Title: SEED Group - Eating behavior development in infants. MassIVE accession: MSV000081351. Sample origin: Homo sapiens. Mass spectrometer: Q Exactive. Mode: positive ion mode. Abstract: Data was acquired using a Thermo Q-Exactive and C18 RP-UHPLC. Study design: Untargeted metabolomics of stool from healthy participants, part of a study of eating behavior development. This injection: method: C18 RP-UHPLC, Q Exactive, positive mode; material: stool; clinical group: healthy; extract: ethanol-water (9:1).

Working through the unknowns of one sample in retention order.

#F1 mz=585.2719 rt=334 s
m/z 81.0701 [1305] C6H9+ | 87.0441 [2717] C4H7O2+ | 89.0597 [9966] | 95.0857 [1548] C7H11+ | 133.0859 [5513] | 177.1123 [2118] | 197.1534 [4688] C12H21O2+ | 241.1798 [6289] C14H25O3+ | 242.1825 [1537] | 253.1333 [10000] C16H17N2O+ | 254.1402 [1592] C16H18N2O+• | 345.1446 [3679] C18H21N2O5+ | 409.1481 [1232] | 469.1668 [2087] C30H21N4O2+
Annotation?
C33H37N4O6+; most likely C33H36N4O6 as [M+H]+. No structure assigned. Likely class: Tetrapyrroles and derivatives. This scan alone may not settle the call.
Structure candidates for C33H36N4O6 [M+H]+, most likely first: C=CC1=C(C)C(=Cc2[nH]c(Cc3[nH]c(C=C4NC(=O)C(C)=C4CCC(=O)O)c(CCC(=O)O)c3C)c(C)c2C=C)NC1=O: 5%; C=CC1=C(C)C(=O)NC1=Cc1[nH]c(Cc2[nH]c(C=C3NC(=O)C(C)=C3CCC(=O)O)c(CCC(=O)O)c2C)c(C)c1C=C: 5%; C=CC1=C(C)C(=O)NC1=Cc1[nH]c(Cc2[nH]c(C=C3NC(=O)C(C)=C3CCC(=O)O)c(CCC(=O)O)c2C)c(C=C)c1C: 4%; something else: 86%

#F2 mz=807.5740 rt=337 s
m/z 73.0287 [715] C3H5O2+ | 81.0700 [299] | 87.0443 [627] C4H7O2+ | 89.0598 [2218] | 95.0853 [277] | 133.0859 [1083] | 171.1381 [1348] C10H19O2+ | 357.2791 [323] | 415.2820 [10000] C24H40NaO4+ | 416.2860 [1238] | 433.2827 [979]
Which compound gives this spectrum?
Best ion formula, uncertain: C48H80NaO8+.

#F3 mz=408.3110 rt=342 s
m/z 95.0855 [441] C7H11+ | 107.0855 [599] C8H11+ | 121.1012 [457] C9H13+ | 159.1171 [663] C12H15+ | 213.1640 [712] C16H21+ | 243.1745 [450] | 319.2417 [831] C24H31+ loss of H11NO4 | 337.2523 [4031] C24H33O+ loss of H9NO3 | 338.2559 [601] | 349.1987 [759] | 355.2634 [10000] C24H35O2+ loss of 2 H2O + NH3 | 356.2668 [1335] | 373.2740 [2786] C24H37O3+ loss of H2O + NH3 | 374.2775 [441]
What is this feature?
Tentatively 7alpha-hydroxy-3-oxo-5beta-cholan-24-oate, CC(CCC(=O)O)C1CCC2C3C(O)CC4CC(=O)CCC4(C)C3CCC12C or a related isomer (C24H38O4, [M+NH4]+). Likely class: Steroids and steroid derivatives.
Structure candidates for C24H38O4 [M+NH4]+, most likely first: Apocholic acid, CC(CCC(=O)O)C1CCC2=C3CCC4CC(O)CCC4(C)C3CC(O)C21C: 30%; 7alpha-hydroxy-3-oxo-5beta-cholan-24-oate, CC(CCC(=O)O)C1CCC2C3C(O)CC4CC(=O)CCC4(C)C3CCC12C: 12%; something else: 58%

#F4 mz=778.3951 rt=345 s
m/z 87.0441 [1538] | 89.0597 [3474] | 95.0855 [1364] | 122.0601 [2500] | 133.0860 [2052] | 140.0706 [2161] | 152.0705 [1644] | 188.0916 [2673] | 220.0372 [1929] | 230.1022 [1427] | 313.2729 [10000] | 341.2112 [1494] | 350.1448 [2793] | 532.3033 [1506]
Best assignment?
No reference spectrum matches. Formula: undetermined. Small ions: 152.0705 C8H10NO2+, 140.0706 C7H10NO2+, 122.0601 C7H8NO+, 95.0855 C7H11+, 89.0597 C4H9O2+, 87.0441 C4H7O2+. Commonly read as 89.0597 (polyethylene glycol unit), though other structures fit.

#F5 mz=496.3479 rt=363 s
m/z 57.0703 [1388] C4H9+ | 69.0702 [1233] C5H9+ | 71.0858 [1156] C5H11+ | 81.0699 [1464] C6H9+ | 83.0855 [1129] C6H11+ | 89.0597 [758] C4H9O2+ | 95.0855 [1930] C7H11+ | 97.1011 [1299] C7H13+ | 109.1011 [1215] C8H13+ | 111.1168 [1195] C8H15+ | 123.1167 [869] C9H15+ | 299.2573 [10000] C18H35O3+ | 300.2607 [875] | 317.2681 [875] C18H37O4+
Identity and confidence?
Likely the lipid MGMG 15:0 (C24H46O9, [M+NH4]+).

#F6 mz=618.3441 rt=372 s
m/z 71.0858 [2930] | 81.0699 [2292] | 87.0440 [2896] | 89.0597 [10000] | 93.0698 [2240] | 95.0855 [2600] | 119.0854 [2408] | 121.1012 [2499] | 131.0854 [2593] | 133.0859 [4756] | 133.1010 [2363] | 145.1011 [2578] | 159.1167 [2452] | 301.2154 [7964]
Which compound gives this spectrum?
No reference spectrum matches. Formula: undetermined. Small ions: 159.1167 C12H15+, 145.1011 C11H13+, 131.0854 C10H11+, 121.1012 C9H13+, 119.0854 C9H11+, 95.0855 C7H11+, 93.0698 C7H9+, 89.0597 C4H9O2+, 87.0440 C4H7O2+, 81.0699 C6H9+, 71.0858 C5H11+. Commonly read as 89.0597 (polyethylene glycol unit), though other structures fit.

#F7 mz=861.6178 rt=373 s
m/z 59.0495 [2334] C3H7O+ | 87.0441 [3049] C4H7O2+ | 89.0597 [10000] | 104.1070 [1843] C5H14NO+ | 106.0499 [4756] C3H8NO3+ | 131.0702 [2460] C6H11O3+ | 133.0859 [5020] | 145.0607 [7793] C5H9N2O3+ | 177.1120 [1300] | 280.2620 [1533] | 297.2419 [4016] C18H33O3+ | 298.2738 [2332] C18H36NO2+ | 326.2686 [7935] C19H36NO3+ | 413.3008 [6724] C22H41N2O5+
Best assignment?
Best ion formula, uncertain: C44H85N4O12+. This ion alone may not settle the call.

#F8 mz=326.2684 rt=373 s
m/z 57.0704 [904] C4H9+ | 69.0701 [693] C5H9+ | 81.0701 [1288] C6H9+ | 83.0855 [1042] C6H11+ | 89.0597 [10000] | 95.0857 [1309] C7H11+ | 97.1012 [1033] C7H13+ | 109.1011 [889] C8H13+ | 121.1011 [870] C9H13+ | 133.0859 [4749] | 177.1123 [994] | 268.2630 [2256] C17H34NO+ loss of C2H2O2 | 280.2623 [1054] C18H34NO+ loss of CH2O2 | 298.2728 [809] C18H36NO2+ loss of CO
Identity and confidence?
Best ion formula, uncertain: C19H36NO3+.
